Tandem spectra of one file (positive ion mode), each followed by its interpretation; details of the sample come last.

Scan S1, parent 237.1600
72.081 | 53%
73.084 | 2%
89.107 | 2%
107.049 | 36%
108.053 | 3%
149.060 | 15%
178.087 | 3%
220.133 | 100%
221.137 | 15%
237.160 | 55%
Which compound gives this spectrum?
Tentatively N-(4-aminobutyl)-3-(4-hydroxyphenyl)propanimidic acid, NCCCCNC(=O)CCc1ccc(O)cc1 (C13H20N2O2, [M+H]+). Confidence 0.61. Retention time: 0.7 min.
Candidates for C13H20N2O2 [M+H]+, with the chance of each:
N-(4-aminobutyl)-3-(4-hydroxyphenyl)propanimidic acid, NCCCCNC(=O)CCc1ccc(O)cc1, p=61%
N-(4-aminobutyl)-3-(2-hydroxyphenyl)propanamide, NCCCCNC(=O)CCc1ccccc1O, p=4%
other, p=35%
Peak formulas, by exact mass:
237.160: precursor
220.133: C13H18NO2+ (loss of NH3)
149.060: C9H9O2+ (loss of C4H12N2)
107.049: C7H7O+
72.081: C4H10N+

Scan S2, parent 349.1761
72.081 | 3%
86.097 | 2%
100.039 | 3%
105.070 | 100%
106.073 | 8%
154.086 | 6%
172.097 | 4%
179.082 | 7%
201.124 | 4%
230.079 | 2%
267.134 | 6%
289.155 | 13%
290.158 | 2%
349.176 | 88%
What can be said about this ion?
Ion formula probably C18H25N2O5+. Confidence 0.50. Retention time: 0.6 min.
Peak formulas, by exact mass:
349.176: precursor
289.155: C16H21N2O3+ (loss of C2H4O2)
267.134: C13H19N2O4+ (loss of C5H6O)
179.082: C9H11N2O2+
172.097: C8H14NO3+
154.086: C8H12NO2+
105.070: C8H9+

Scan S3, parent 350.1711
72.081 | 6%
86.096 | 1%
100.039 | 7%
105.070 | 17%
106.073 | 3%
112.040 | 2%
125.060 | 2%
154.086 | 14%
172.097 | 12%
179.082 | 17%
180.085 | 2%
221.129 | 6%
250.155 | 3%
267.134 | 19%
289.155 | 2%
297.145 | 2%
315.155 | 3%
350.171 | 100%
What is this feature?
Losses from the precursor: C5H7NO3 to 221.129. Candidate ion formulas, none certain: C17H24N3O5+ 0.62. If right, neutral C17H23N3O5, [M+H]+. Assuming C17H24N3O5+: fragment formulas: 297.145 C14H21N2O5+, 289.155 C16H21N2O3+, 267.134 C13H19N2O4+, 250.155 C13H20N3O2+, 221.129 C12H17N2O2+, 179.082 C9H11N2O2+, 172.097 C8H14NO3+, 154.086 C8H12NO2+, 125.060 C7H9O2+, 112.040 C5H6NO2+, 105.070 C8H9+, 100.039 C4H6NO2+, 86.096 C5H12N+, 72.081 C4H10N+. Retention time: 0.7 min.

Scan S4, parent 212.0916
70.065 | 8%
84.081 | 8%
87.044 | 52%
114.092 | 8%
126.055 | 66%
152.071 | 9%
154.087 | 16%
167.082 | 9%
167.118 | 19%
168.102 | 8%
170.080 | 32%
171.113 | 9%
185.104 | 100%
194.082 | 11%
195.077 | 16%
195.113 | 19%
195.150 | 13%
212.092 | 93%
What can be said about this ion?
Ion formula probably C10H14NO4+. Retention time: 0.5 min.

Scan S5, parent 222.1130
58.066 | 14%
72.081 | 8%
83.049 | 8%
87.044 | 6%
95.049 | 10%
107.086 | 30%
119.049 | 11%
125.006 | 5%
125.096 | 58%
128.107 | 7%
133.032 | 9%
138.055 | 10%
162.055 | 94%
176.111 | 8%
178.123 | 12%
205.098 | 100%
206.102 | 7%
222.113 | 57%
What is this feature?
Ion formula C12H16NO3+; adduct and structure open. Confidence 1.00. Retention time: 0.5 min.
Peak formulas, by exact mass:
222.113: precursor
178.123: C11H16NO+ (loss of CO2)
162.055: C9H8NO2+ (loss of C3H8O)
138.055: C7H8NO2+ (loss of C5H8O)
125.096: C8H13O+ (loss of C4H3NO2)
119.049: C8H7O+
107.086: C8H11+
95.049: C6H7O+
87.044: C4H7O2+
83.049: C5H7O+
72.081: C4H10N+
58.066: C3H8N+

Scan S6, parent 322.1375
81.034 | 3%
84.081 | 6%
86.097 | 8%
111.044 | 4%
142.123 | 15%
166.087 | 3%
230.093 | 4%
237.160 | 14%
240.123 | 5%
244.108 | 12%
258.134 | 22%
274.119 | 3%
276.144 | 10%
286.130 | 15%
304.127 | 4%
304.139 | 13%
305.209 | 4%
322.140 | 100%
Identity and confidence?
Losses from the precursor: H2O to 304.127. Low-mass fragments fit 142.123 C8H16NO+, 86.097 C5H12N+, 84.081 C5H10N+, 81.034 C5H5O+. Often a marker: 86.097 (leucine or isoleucine immonium), 84.081 (lysine or pipecolate immonium); isomers are possible. Retention time: 0.6 min.

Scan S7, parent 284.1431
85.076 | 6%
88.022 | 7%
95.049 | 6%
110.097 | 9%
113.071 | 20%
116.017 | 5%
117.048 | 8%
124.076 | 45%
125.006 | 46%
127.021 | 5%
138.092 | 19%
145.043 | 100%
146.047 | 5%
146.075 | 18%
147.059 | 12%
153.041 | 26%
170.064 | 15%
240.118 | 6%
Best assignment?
Likely formula C13H21N3O2S ([M+H]+, ion C13H22N3O2S+). Confidence 0.76. Retention time: 0.5 min.
Peak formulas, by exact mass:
170.064: C8H12NOS+
147.059: C5H11N2OS+
146.075: C5H12N3S+
145.043: C5H9N2OS+
138.092: C8H12NO+
127.021: C6H7OS+
125.006: C6H5OS+
124.076: C7H10NO+
117.048: C4H9N2S+
116.017: C4H6NOS+
113.071: C5H9N2O+
110.097: C7H12N+
95.049: C6H7O+
88.022: C3H6NS+
85.076: C4H9N2+

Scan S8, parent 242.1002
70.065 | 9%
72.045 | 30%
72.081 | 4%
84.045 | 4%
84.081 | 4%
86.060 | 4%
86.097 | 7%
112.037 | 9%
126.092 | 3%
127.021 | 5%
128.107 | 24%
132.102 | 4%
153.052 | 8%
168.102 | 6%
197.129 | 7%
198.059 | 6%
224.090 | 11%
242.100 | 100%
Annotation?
Ion formula probably C9H17NNaO5+. A better scan would help confirm this. Confidence 0.76. Retention time: 0.6 min.
Candidates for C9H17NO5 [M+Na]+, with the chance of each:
pantothenic acid, CC(C)(CO)C(O)C(=O)NCCC(=O)O, p=20%
other, p=80%
Peak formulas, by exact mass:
242.100: precursor
224.090: C9H15NNaO4+ (loss of H2O)
168.102: C9H14NO2+ (loss of H3NaO3)
153.052: C6H10NaO3+ (loss of C3H7NO2)
132.102: C6H14NO2+
128.107: C7H14NO+
126.092: C7H12NO+
112.037: C3H7NNaO2+
86.097: C5H12N+
86.060: C4H8NO+
84.081: C5H10N+
84.045: C4H6NO+
72.081: C4H10N+
72.045: C3H6NO+
70.065: C4H8N+

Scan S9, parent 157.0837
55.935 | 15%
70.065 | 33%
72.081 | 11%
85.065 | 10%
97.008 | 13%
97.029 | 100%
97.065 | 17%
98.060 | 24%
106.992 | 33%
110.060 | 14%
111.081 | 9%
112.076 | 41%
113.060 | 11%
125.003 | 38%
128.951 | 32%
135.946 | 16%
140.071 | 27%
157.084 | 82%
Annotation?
Low-mass fragments fit 113.060 C6H9O2+, 112.076 C6H10NO+, 110.060 C6H8NO+, 98.060 C5H8NO+, 97.029 C5H5O2+, 85.065 C5H9O+. Retention time: 0.7 min.

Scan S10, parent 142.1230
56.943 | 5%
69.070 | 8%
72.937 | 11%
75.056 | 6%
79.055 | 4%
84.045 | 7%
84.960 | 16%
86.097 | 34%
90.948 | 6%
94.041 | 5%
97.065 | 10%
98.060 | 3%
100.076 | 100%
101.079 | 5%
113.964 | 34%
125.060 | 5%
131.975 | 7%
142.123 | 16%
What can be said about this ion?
Likely formula C8H15NO ([M+H]+, ion C8H16NO+). Confidence 0.81. Retention time: 0.6 min.
Peak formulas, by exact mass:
142.123: precursor
100.076: C5H10NO+ (loss of C3H6)
97.065: C6H9O+ (loss of C2H7N)
86.097: C5H12N+ (loss of C3H4O)
84.045: C4H6NO+ (loss of C4H10)
69.070: C5H9+ (loss of C3H7NO)

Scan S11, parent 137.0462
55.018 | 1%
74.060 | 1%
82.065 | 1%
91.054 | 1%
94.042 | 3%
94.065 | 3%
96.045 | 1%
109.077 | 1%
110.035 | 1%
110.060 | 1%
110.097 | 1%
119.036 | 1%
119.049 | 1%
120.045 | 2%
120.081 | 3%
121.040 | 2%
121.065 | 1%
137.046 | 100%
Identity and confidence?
Ion formula probably C5H5N4O+. A better scan would help confirm this. Retention time: 0.5 min.

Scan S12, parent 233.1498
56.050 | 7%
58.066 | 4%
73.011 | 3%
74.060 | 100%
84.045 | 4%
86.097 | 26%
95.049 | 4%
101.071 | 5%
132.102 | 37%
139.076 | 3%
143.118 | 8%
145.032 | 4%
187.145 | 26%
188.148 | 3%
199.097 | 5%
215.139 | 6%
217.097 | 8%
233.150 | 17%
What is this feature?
Likely formula C10H20N2O4 ([M+H]+, ion C10H21N2O4+). Likely class: Carboxylic acids and derivatives. Confidence 0.95. Retention time: 0.6 min.
Candidates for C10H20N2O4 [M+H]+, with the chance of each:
Threonylleucine, CC(C)CC(NC(=O)C(N)C(C)O)C(=O)O, p=30%
Thr-Ile, CCC(C)C(NC(=O)C(N)C(C)O)C(=O)O, p=10%
other, p=60%
Peak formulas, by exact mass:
233.150: precursor
215.139: C10H19N2O3+ (loss of H2O)
187.145: C9H19N2O2+ (loss of CH2O2)
143.118: C7H15N2O+ (loss of C3H6O3)
132.102: C6H14NO2+
101.071: C4H9N2O+
86.097: C5H12N+
74.060: C3H8NO+
56.050: C3H6N+

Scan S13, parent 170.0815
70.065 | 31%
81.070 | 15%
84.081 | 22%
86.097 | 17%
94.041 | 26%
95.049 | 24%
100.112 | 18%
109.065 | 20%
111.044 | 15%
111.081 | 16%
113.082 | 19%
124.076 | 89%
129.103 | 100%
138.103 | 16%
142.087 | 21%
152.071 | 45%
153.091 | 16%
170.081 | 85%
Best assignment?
Ion formula C8H12NO3+; adduct and structure open. Confidence 0.99. Retention time: 0.7 min.
Peak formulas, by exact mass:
170.081: precursor
152.071: C8H10NO2+ (loss of H2O)
142.087: C7H12NO2+ (loss of CO)
124.076: C7H10NO+ (loss of CH2O2)
111.081: C7H11O+ (loss of CHNO2)
111.044: C6H7O2+ (loss of C2H5NO)
109.065: C7H9O+ (loss of CH3NO2)
95.049: C6H7O+ (loss of C2H5NO2)
94.041: C6H6O+•
86.097: C5H12N+ (loss of C3O3)
84.081: C5H10N+ (loss of C3H2O3)
81.070: C6H9+ (loss of C2H3NO3)
70.065: C4H8N+

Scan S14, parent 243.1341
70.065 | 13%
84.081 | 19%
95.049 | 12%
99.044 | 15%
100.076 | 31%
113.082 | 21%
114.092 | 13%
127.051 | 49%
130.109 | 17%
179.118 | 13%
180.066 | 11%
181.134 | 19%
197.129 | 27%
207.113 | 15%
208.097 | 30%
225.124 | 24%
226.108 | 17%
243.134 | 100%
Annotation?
Likely formula C11H18N2O4 ([M+H]+, ion C11H19N2O4+). Confidence 0.72. Retention time: 0.5 min.
Peak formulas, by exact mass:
243.134: precursor
226.108: C11H16NO4+ (loss of NH3)
225.124: C11H17N2O3+ (loss of H2O)
208.097: C11H14NO3+ (loss of H2O + NH3)
207.113: C11H15N2O2+ (loss of 2 H2O)
197.129: C10H17N2O2+ (loss of CH2O2)
181.134: C10H17N2O+ (loss of CH2O3)
180.066: C9H10NO3+ (loss of C2H9NO)
179.118: C10H15N2O+ (loss of CH2O2 + H2O)
127.051: C5H7N2O2+
114.092: C6H12NO+
100.076: C5H10NO+
99.044: C5H7O2+
95.049: C6H7O+
84.081: C5H10N+
70.065: C4H8N+

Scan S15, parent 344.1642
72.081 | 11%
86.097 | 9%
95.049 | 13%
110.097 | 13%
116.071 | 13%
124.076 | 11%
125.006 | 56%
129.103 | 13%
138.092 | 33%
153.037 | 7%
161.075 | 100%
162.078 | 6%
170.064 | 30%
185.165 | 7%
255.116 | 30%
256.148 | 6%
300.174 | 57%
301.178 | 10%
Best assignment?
Ion formula probably C15H26N3O4S+. Confidence 0.78. Retention time: 0.6 min.
Peak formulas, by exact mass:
300.174: C14H26N3O2S+ (loss of CO2)
256.148: C12H22N3OS+ (loss of C3H4O3)
255.116: C12H19N2O2S+ (loss of C3H7NO2)
185.165: C10H21N2O+
170.064: C8H12NOS+
161.075: C6H13N2OS+
153.037: C8H9OS+
138.092: C8H12NO+
129.103: C6H13N2O+
125.006: C6H5OS+
124.076: C7H10NO+
116.071: C5H10NO2+
110.097: C7H12N+
95.049: C6H7O+
86.097: C5H12N+
72.081: C4H10N+

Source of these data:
Species: Homo sapiens
Acquired on: Q Exactive
Study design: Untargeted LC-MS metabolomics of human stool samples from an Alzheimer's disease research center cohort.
Material: stool
Study: U19 Stanford ADRC Samples
